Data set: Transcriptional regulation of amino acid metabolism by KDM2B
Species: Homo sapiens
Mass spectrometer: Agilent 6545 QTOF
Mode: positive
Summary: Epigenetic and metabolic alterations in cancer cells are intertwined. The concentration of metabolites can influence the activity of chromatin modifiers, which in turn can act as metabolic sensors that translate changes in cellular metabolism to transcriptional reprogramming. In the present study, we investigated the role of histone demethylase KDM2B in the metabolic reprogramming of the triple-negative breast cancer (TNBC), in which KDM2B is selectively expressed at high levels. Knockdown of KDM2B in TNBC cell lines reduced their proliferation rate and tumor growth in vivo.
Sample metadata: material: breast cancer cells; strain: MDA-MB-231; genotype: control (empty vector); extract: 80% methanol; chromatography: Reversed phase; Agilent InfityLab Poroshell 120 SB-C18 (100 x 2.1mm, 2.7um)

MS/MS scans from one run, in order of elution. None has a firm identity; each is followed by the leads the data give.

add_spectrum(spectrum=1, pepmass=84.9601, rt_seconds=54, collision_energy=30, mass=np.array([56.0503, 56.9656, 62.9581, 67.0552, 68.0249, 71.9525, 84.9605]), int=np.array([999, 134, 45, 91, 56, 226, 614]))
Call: Losses from the precursor: CO to 56.9656. No formula scored well. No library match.

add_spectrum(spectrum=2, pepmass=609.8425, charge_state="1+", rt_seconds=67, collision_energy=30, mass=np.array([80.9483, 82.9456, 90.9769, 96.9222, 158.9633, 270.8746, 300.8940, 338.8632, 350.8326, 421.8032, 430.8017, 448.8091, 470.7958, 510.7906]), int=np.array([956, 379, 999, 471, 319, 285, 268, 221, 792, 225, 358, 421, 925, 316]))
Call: Reads as inorganic or metal-containing ion.

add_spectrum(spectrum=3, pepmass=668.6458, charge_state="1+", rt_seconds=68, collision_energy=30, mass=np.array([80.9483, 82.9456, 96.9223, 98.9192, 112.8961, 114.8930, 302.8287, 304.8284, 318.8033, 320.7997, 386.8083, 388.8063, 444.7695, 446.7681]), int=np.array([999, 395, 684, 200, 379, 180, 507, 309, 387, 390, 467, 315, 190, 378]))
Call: Reads as inorganic or metal-containing ion.

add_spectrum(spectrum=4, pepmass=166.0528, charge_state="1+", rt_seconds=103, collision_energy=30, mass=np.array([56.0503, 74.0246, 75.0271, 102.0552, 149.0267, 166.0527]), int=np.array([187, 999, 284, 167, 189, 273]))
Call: [M+H]+ of C5H11NO3S, probably Methionine sulfoxide, C[S+]([O-])CCC(N)C(=O)O.
Possible structures for C5H11NO3S [M+H]+ (probability): Methionine sulfoxide, C[S+]([O-])CCC(N)C(=O)O (0.86); not listed (0.14)
Assigned peaks: m/z 166.0527 C5H12NO3S+ precursor; m/z 149.0267 C5H9O3S+; m/z 102.0552 C4H8NO2+ from *CCC(N)C(=O)O; m/z 74.0246 C2H4NO2+; m/z 56.0503 C3H6N+

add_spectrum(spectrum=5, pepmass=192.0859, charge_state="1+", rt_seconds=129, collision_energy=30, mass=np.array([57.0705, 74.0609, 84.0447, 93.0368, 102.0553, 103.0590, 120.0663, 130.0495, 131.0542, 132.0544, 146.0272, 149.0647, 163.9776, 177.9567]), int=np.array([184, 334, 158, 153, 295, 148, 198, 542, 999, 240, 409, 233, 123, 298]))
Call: Tentative composition C7H14NO5+. The call may need more than this one scan.

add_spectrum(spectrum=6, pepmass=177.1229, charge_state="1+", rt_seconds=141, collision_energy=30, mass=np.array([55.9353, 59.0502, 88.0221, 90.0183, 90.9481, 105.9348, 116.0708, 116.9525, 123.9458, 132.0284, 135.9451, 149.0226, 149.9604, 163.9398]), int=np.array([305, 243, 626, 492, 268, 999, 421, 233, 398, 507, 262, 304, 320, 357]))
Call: The ion is C7H17N2O3+. This ion alone may not settle the call. Much of the strong signal is not assigned to this ion.

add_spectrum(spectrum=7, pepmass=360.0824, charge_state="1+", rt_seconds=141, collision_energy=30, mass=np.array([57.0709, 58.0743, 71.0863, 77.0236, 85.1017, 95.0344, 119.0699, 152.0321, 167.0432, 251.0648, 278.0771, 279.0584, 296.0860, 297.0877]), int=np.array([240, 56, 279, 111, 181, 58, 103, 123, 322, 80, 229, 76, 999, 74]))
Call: Likely formula C11H19N3O7S ([M+Na]+, ion C11H19N3NaO7S+).
Possible structures for C11H19N3O7S [M+Na]+ (probability): CS(=O)CC(NC(=O)CCC(N)C(=O)O)C(=O)NCC(=O)O (0.16); not listed (0.84)
Assigned peaks: m/z 296.0860 C10H15N3NaO6+; m/z 251.0648 C9H12N2NaO5+; m/z 167.0432 C5H8N2NaO3+; m/z 152.0321 C5H7NNaO3+; m/z 119.0699 C5H11O3+; m/z 95.0344 C2H7O4+; m/z 85.1017 C6H13+; m/z 77.0236 C2H5O3+; m/z 71.0863 C5H11+; m/z 57.0709 C4H9+

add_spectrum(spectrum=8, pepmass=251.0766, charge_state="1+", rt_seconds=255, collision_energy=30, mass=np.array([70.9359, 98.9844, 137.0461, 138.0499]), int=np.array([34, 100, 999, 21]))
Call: Tentative composition C10H11N4O4+.
Possible structures (probability): Inosine, O=c1nc[nH]c2c1ncn2C1OC(CO)C(O)C1O as [M+H-H2O]+ (0.09); 3-hydroxy-5-(6-oxo-1H-purin-9-yl)oxolane-2-carbaldehyde, O=CC1OC(n2cnc3c(O)ncnc32)CC1O as [M+H]+ (in silico) (0.05); O=c1[nH]cnc2c1ncn2C1OC(CO)=CC1O as [M+H]+ (0.04); not listed (0.82)
Assigned peaks: m/z 137.0461 C5H5N4O+

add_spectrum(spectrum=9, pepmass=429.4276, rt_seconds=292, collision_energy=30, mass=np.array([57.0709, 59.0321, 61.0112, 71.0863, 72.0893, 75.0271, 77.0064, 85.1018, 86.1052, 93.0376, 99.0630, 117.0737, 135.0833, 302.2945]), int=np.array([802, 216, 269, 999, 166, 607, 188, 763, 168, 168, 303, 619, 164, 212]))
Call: Small ions: 85.1018 C6H13+. No formula scored well. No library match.

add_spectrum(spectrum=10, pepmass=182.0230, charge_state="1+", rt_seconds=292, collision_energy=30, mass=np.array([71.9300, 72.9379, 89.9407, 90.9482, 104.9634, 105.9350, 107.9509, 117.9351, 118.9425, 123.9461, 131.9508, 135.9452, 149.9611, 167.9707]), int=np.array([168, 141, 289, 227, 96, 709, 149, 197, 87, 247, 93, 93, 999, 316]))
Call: Reads as inorganic or metal-containing ion.

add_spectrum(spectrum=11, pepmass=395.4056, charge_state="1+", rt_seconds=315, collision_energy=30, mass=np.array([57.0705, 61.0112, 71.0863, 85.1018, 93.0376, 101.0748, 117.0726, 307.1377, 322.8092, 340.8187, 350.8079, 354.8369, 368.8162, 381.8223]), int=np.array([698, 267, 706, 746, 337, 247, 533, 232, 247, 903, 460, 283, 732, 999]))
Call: Small ions: 85.1018 C6H13+, 57.0705 C4H9+. No formula scored well. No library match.

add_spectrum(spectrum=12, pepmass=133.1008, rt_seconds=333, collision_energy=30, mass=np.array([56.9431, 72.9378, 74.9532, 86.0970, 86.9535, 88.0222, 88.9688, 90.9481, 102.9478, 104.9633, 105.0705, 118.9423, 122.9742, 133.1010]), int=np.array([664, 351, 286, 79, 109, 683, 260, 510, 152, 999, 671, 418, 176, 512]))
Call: The ion is C10H13+. Much of the strong signal is not assigned to this ion.

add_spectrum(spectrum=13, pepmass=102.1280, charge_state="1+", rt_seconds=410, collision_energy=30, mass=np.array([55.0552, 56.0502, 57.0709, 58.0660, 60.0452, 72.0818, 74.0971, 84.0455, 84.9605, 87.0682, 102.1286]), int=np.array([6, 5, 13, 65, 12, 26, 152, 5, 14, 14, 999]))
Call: Losses from the precursor: C2H4 to 74.0971. Small ions: 74.0971 C4H12N+. No formula scored well. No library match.

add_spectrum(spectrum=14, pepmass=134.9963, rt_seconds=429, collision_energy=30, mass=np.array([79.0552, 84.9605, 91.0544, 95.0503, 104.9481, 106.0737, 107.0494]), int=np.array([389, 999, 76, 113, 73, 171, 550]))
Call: No formula scored well. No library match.

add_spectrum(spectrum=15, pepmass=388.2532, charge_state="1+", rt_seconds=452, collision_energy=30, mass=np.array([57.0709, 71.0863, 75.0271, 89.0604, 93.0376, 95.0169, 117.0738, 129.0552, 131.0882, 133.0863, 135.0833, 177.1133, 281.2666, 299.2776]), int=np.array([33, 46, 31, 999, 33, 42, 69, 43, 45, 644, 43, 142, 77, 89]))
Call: [M+NH4]+ of C16H34O9, probably Octaethylene glycol, OCCOCCOCCOCCOCCOCCOCCOCCO.
Possible structures for C16H34O9 [M+NH4]+ (probability): Octaethylene glycol, OCCOCCOCCOCCOCCOCCOCCOCCO (0.87); not listed (0.13)
Assigned peaks: m/z 177.1133 C8H17O4+ from *CCOCCOCCOCCO; m/z 133.0863 C6H13O3+ from *CCOCCOCCO; m/z 129.0552 C6H9O3+; m/z 89.0604 C4H9O2+ from *CCOCCO; m/z 71.0863 C5H11+
